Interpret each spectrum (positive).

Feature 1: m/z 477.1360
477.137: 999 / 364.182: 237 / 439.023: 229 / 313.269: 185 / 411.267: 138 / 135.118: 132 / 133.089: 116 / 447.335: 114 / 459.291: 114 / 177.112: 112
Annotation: No annotation. It comes off at 366 s.

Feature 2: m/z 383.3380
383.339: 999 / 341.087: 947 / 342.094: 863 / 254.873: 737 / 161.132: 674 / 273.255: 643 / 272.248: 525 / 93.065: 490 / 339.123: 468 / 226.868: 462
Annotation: No annotation. It comes off at 367 s.

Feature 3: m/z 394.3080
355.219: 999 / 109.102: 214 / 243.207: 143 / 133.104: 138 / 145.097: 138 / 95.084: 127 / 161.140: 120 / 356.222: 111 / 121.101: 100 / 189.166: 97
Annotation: Not annotated. It comes off at 369 s.

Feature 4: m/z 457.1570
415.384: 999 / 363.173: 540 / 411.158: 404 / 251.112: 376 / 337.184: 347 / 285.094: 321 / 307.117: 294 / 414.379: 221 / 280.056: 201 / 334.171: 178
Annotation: No annotation. It comes off at 370 s.

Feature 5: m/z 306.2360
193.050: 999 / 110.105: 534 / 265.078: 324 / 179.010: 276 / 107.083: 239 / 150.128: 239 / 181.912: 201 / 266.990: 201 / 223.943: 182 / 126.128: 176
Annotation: Unknown. It comes off at 370 s.

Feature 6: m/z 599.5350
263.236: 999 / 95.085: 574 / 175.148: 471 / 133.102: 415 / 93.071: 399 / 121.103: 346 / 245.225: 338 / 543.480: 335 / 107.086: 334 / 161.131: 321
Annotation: No confident match or formula. It comes off at 370 s.

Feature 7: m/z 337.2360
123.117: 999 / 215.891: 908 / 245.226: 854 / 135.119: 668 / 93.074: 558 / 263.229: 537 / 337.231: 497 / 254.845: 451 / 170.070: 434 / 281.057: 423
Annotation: Unknown. It comes off at 372 s.

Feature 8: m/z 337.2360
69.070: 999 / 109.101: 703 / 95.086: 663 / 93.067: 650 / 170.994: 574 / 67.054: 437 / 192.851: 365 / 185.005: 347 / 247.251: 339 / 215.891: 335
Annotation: Best ion formula, uncertain: C18H34NaO4+. It comes off at 372 s.

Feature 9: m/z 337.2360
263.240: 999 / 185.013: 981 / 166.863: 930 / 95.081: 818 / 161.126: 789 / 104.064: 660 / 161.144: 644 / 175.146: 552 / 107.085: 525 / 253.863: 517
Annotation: Best ion formula, uncertain: C18H34NaO4+. This spectrum alone may not be enough to confirm it. It comes off at 374 s.

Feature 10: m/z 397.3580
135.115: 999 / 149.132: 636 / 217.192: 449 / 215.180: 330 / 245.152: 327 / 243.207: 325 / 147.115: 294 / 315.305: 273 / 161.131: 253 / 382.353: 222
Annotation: Unassigned. It comes off at 375 s.

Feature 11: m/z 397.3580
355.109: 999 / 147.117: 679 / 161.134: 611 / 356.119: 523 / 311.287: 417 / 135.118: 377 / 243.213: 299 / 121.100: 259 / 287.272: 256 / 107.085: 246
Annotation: Not annotated. It comes off at 376 s.

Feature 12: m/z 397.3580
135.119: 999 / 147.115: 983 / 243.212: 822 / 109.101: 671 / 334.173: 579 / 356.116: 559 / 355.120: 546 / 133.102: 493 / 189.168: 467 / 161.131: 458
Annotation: Unknown. It comes off at 376 s.

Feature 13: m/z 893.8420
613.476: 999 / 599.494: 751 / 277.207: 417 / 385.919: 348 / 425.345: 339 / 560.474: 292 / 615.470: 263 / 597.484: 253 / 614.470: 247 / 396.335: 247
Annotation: Unknown. It comes off at 379 s.

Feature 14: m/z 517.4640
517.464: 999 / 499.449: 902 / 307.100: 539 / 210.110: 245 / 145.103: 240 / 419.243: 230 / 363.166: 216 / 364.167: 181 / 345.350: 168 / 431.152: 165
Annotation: Not annotated. It comes off at 383 s.

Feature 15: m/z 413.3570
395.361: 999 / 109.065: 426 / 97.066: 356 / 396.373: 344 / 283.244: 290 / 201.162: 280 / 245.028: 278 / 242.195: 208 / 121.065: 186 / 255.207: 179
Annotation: No annotation. It comes off at 386 s.

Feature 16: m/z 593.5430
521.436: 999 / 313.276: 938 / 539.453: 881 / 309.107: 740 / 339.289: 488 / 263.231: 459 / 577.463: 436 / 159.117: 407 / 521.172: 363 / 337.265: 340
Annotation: Unknown. It comes off at 389 s.

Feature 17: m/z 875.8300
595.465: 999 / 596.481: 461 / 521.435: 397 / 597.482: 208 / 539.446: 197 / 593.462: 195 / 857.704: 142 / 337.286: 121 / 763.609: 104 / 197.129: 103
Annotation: Not annotated. It comes off at 390 s.

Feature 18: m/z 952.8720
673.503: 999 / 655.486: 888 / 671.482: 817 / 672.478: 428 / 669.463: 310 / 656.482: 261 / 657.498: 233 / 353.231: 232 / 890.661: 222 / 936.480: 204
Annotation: Best ion formula, uncertain: C62H114NO5+. It comes off at 391 s.

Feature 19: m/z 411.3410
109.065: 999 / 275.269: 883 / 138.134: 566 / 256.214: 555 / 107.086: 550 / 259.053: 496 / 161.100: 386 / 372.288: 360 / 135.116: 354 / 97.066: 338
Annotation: Unassigned. It comes off at 391 s.

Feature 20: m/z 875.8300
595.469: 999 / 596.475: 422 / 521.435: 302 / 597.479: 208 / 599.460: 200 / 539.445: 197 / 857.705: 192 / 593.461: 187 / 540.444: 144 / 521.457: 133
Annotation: Unknown. It comes off at 392 s.

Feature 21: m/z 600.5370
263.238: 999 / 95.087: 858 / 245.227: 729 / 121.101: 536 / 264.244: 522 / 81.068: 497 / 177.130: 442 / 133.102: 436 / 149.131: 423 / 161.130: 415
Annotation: Unassigned. It comes off at 394 s.

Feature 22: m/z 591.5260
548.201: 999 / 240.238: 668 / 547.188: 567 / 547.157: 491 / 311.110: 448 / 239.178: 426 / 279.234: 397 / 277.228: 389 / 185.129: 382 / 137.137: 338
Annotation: No confident match or formula. It comes off at 395 s.

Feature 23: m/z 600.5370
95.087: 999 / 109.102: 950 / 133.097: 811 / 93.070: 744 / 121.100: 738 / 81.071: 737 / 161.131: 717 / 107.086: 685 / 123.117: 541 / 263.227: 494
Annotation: Not annotated. It comes off at 396 s.

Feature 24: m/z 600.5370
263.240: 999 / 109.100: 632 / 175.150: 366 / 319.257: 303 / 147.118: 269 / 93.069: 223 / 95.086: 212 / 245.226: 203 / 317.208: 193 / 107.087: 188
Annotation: Unknown. It comes off at 397 s.

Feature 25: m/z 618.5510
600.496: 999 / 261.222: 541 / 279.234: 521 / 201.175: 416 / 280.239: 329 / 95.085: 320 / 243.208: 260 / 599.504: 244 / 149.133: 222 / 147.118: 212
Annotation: Unknown. It comes off at 399 s.

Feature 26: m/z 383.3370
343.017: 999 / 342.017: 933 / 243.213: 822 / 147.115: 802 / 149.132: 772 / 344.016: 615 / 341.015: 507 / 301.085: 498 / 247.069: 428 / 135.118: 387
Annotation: Not annotated. It comes off at 399 s.

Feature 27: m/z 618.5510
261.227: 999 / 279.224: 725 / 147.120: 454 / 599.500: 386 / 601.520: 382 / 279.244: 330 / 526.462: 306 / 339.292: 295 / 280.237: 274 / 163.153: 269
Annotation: No confident match or formula. It comes off at 400 s.

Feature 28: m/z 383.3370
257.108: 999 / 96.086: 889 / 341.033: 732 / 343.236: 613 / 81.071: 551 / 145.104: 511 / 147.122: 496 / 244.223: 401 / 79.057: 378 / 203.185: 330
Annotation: Unknown. It comes off at 400 s.

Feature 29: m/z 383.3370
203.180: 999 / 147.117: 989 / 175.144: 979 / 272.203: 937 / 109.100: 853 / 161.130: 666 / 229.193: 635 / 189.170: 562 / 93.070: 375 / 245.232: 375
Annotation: Not annotated. It comes off at 401 s.

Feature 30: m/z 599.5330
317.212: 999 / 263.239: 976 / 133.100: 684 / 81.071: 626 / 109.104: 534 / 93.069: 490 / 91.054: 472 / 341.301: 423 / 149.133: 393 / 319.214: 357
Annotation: Not annotated. It comes off at 402 s.

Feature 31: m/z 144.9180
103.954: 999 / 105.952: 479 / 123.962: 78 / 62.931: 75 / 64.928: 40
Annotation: Reads as inorganic or metal-containing ion. It comes off at 403 s.

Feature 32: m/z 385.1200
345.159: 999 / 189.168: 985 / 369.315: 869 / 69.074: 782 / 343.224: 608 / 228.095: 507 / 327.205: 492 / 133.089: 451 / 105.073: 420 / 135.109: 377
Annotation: Not annotated. It comes off at 403 s.

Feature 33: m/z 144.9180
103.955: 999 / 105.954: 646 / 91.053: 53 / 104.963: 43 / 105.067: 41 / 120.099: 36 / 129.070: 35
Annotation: Reads as inorganic or metal-containing ion. It comes off at 404 s.

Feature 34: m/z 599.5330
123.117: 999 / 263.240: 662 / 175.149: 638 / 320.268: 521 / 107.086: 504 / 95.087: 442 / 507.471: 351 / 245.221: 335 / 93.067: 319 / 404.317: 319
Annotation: No annotation. It comes off at 404 s.

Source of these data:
Mass spectrometer: Xevo TQ MS
Run type: blank
Title: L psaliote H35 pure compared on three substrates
Keywords: Hyperparasite fungi
